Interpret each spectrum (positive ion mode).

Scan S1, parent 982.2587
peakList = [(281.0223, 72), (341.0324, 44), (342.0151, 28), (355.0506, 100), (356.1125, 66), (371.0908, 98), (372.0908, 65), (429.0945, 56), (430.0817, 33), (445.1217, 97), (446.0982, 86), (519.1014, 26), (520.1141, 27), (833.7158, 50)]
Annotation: Reads as siloxane background ion. A better scan would help confirm this. (p = 0.93). Retention time: 22.0 min.

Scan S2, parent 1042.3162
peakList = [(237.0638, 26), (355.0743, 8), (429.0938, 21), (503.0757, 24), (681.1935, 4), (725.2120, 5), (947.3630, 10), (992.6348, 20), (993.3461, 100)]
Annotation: Reads as siloxane background ion. A better scan would help confirm this. (p = 0.93). Retention time: 22.2 min.

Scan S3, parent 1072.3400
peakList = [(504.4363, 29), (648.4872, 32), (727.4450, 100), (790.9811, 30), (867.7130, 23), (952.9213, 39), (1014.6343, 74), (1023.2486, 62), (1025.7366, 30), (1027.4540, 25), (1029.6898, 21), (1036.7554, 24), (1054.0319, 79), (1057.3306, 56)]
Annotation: Best ion formula, uncertain: C39H70KN7O17P3S+. Retention time: 23.2 min.

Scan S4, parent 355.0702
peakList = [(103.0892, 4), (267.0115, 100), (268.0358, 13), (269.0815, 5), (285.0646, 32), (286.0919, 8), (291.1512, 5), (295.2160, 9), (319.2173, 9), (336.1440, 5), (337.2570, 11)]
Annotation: Reads as siloxane background ion. A better scan would help confirm this. (p = 0.93). Retention time: 27.3 min.

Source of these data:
Mass spectrometer: LTQ Velos ETD
Method: lipidomics LC-MS/MS positive mode
Run type: pooled QC
Title: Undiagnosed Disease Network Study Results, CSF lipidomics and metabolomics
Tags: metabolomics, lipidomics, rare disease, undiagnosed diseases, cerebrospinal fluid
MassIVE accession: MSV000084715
